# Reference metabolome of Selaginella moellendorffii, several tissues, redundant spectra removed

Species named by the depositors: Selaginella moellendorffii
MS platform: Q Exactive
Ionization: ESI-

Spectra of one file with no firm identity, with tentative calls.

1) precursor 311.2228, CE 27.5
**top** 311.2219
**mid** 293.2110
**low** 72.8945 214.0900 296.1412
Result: The ion is C18H31O4-.

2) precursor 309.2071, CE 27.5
**top** 309.2071 [C18H29O4- (precursor)]
**high** 197.1182 [C11H17O3-] 209.1551 [C13H21O2-] 291.1965 [C18H27O3-]
**mid** 111.0814 [C7H11O-] 211.1336 [C12H19O3-] 225.1493 [C13H21O3-] 251.1645
**low** 59.0136 [C2H3O2-] 223.1703 [C14H23O2-]
Result: Tentative composition C18H29O4-. This spectrum alone may not be enough to confirm it.

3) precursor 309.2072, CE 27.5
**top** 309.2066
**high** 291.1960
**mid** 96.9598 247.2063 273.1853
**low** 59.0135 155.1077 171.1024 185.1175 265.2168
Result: The ion is C18H29O4-.

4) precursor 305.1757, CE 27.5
**top** 305.1765 [C18H25O4- (precursor)]
**high** 135.0814 [C9H11O-] 185.1176 287.1651 [C18H23O3-]
**mid** 59.0140 [C2H3O2-] 243.1748
**low** 106.0361
Result: The ion is C18H25O4-. Likely class: Fatty Acyls.

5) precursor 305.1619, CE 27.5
**top** 149.0608 [C9H9O2-] 305.1618 [C15H21N4O3- (precursor)]
**high** 134.0373 [C8H6O2-•] 204.0668 [C11H10NO3-] 289.1305 [C14H17N4O3-]
**mid** 148.0529 247.1084 [C13H15N2O3-] 263.1400 [C14H19N2O3-] 272.1040 290.1384 [C14H18N4O3-•]
Result: [M-H]- of C15H22N4O3, probably Feruloyl agmatine, COc1cc(C=CC(=O)NCCCCNC(=N)N)ccc1O.
Chance of each structure for C15H22N4O3 [M-H]-: Feruloyl agmatine, COc1cc(C=CC(=O)NCCCCNC(=N)N)ccc1O (78%) | something else (22%)

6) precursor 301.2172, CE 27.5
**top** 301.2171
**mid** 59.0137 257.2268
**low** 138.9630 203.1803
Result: The ion is C20H29O2-.

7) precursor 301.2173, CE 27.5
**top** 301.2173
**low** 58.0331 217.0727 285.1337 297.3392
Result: Tentative composition C20H29O2-.

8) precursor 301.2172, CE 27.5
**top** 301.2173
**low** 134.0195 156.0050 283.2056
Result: Tentative composition C20H29O2-.

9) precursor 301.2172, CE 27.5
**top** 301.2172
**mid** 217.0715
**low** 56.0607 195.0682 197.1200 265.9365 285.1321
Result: Tentative composition C20H29O2-.

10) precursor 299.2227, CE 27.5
**top** 299.2241 [C17H31O4- (precursor)]
**high** 129.0920 [C7H13O2-] 169.1234 [C10H17O2-] 217.0030
**mid** 59.0137 [C2H3O2-] 99.0814 [C6H11O-] 139.1128 [C9H15O-] 281.2135 [C17H29O3-]
**low** 174.9918 263.2015 [C17H27O2-]
Result: Tentatively the lipid FA 17:1;O2 (C17H32O4, [M-H]-).

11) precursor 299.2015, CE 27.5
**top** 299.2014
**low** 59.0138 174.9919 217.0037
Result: Tentative composition C20H27O2-.

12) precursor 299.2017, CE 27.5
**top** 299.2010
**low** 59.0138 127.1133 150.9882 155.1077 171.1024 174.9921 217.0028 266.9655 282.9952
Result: The ion is C20H27O2-.

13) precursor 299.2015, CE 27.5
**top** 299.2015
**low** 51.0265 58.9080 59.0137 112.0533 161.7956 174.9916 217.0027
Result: Tentative composition C20H27O2-.

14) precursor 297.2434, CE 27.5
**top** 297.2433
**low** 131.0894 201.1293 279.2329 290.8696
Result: The ion is C18H33O3-.

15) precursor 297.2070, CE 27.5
**top** 297.2069 [C17H29O4- (precursor)]
**mid** 129.0921 [C7H13O2-] 183.1020 197.1181 [C11H17O3-] 279.1967 [C17H27O3-]
**low** 99.0813 [C6H11O-] 113.0971 [C7H13O-] 155.1075 [C9H15O2-] 167.1077 [C10H15O2-] 185.1179 [C10H17O3-]
Result: Tentatively the lipid FA 17:2;O2 (C17H30O4, [M-H]-).
